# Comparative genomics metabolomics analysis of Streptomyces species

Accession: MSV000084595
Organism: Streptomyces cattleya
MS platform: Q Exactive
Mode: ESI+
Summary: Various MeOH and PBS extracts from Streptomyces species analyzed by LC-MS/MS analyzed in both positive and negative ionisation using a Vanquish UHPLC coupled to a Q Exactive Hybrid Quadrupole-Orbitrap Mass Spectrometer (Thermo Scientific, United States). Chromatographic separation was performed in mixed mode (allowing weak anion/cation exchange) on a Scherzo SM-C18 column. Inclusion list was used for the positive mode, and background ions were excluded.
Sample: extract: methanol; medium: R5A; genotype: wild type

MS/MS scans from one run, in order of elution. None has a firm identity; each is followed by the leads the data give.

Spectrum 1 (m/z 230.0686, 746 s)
70.0658:6[C4H8N+] 86.0970:7[C5H12N+] 108.0120:8[C2H6NO2S+] 120.0117:14[C3H6NO2S+] 126.0221:27[C2H8NO3S+] 127.0327:26 138.0220:100[C3H8NO3S+] 160.0970:22 164.0378:14[C5H10NO3S+] 184.0428:26 186.1062:10 212.0583:7[C6H14NO5S+] 230.0693:39[precursor]
-> [M+H]+ of C6H15NO6S; probably TES, O=S(=O)(O)CCNC(CO)(CO)CO or a near isomer. Likely class: Organic sulfonic acids and derivatives. Estimated probability 0.84.
Chance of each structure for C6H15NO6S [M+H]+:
  TES, O=S(=O)(O)CCNC(CO)(CO)CO 43%
  none of these 57%

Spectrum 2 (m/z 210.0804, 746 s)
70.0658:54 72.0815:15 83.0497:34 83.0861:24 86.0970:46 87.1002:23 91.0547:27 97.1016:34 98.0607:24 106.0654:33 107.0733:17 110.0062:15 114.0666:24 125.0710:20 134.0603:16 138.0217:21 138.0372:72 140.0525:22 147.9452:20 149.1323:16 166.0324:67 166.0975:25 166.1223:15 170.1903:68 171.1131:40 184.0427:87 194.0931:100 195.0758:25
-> Small ions: 106.0654 C7H8N+, 91.0547 C7H7+, 86.0970 C5H12N+, 83.0861 C6H11+.

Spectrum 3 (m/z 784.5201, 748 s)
81.0704:17[C6H9+] 93.0704:13[C7H9+] 95.0860:16[C7H11+] 105.0702:9[C8H9+] 107.0859:66[C8H11+] 109.0651:15[C7H9O+] 109.1016:17[C8H13+] 111.0809:10[C7H11O+] 119.0857:10[C9H11+] 121.1015:12[C9H13+] 123.0807:33[C8H11O+] 125.0963:100[C8H13O+] 133.1013:12[C10H13+] 135.0806:20[C9H11O+] 137.0961:12[C9H13O+] 149.0962:64[C10H13O+] 153.0911:33[C9H13O2+] 159.1169:11[C12H15+] 161.1325:9[C12H17+] 163.1118:9[C11H15O+] 171.1016:18[C9H15O3+] 184.0734:19[C9H12O4+•] 247.1695:19[C16H23O2+] 449.2902:11[C26H41O6+] 503.3370:11[C30H47O6+] 639.4252:12[C39H59O7+] 657.4364:13[C39H61O8+] 717.4575:9[C41H65O10+]
-> Tentatively COC1CC(CC2CCC(C)C(C(C)C(=O)O)O2)OC2(OC(C)(C3CCC(C)(C4OC(C5OC(O)(COC(C)=O)C(C)CC5C)CC4C)O3)CC2C)C1C or a related isomer (C42H70O12, [M+NH4]+). Estimated probability 0.52.
Chance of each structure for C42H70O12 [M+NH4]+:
  COC1CC(CC2CCC(C)C(C(C)C(=O)O)O2)OC2(OC(C)(C3CCC(C)(C4OC(C5OC(O)(COC(C)=O)C(C)CC5C)CC4C)O3)CC2C)C1C 39%
  none of these 61%

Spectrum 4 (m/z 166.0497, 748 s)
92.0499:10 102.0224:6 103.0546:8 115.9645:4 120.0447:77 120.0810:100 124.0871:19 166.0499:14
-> Likely formula C8H7NO3 ([M+H]+, ion C8H8NO3+). Some main peaks are unassigned, so the spectrum may be mixed.

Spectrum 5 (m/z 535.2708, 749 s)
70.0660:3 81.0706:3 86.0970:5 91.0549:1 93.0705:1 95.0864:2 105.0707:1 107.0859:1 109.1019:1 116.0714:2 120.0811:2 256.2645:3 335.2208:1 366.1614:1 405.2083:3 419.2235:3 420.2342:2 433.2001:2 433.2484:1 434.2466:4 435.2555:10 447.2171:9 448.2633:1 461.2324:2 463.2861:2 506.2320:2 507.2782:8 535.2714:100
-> Small ions: 120.0811 C8H10N+, 107.0859 C8H11+, 93.0705 C7H9+, 86.0970 C5H12N+.

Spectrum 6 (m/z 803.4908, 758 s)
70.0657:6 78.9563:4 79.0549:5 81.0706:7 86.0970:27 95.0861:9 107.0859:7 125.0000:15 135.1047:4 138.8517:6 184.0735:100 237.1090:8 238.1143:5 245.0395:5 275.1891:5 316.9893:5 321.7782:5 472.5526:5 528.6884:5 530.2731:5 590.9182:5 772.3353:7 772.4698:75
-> Small ions: 107.0859 C8H11+, 95.0861 C7H11+, 86.0970 C5H12N+, 70.0657 C4H8N+.

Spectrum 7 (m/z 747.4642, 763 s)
79.0548:8[C6H7+] 81.0705:9[C6H9+] 91.0545:8[C7H7+] 93.0703:14[C7H9+] 95.0861:19[C7H11+] 97.0652:7[C6H9O+] 105.0703:9[C8H9+] 107.0859:62[C8H11+] 109.0649:16[C7H9O+] 109.1016:19[C8H13+] 111.0809:8[C7H11O+] 119.0859:10[C9H11+] 121.1015:10[C9H13+] 123.0807:39[C8H11O+] 125.0963:100[C8H13O+] 131.0856:10[C10H11+] 133.1014:11[C10H13+] 135.0808:16[C9H11O+] 137.0959:12[C9H13O+] 149.0961:68[C10H13O+] 153.0909:30[C9H13O2+] 159.1173:6[C12H15+] 163.1115:13[C11H15O+] 171.1017:15[C9H15O3+] 247.1702:19[C16H23O2+] 263.1651:7[C16H23O3+] 331.2270:7[C21H31O3+] 639.4229:7[C37H60NaO7+]
-> [M+Na]+ of C40H68O11; probably Nigericin, COC1CC(CC2CCC(C)C(C(C)C(=O)O)O2)OC2(OC(C)(C3CCC(C)(C4OC(C5OC(O)(CO)C(C)CC5C)CC4C)O3)CC2C)C1C or a near isomer. This ion alone may not settle the call. Estimated probability 0.85.

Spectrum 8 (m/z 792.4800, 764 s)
70.0659:9[C4H8N+] 86.0969:17[C5H12N+] 95.0862:6[C7H11+] 109.0649:5[C7H9O+] 125.0003:8[C2H6O4P+] 184.0735:52[C5H15NO4P+] 251.8163:6 273.9546:5 407.7799:5 527.8161:5 539.9918:6 597.2346:5 792.4840:100[precursor]
-> A weak lead: PS 37:7, C43H70NO10P, [M+H]+. Estimated probability 0.62.
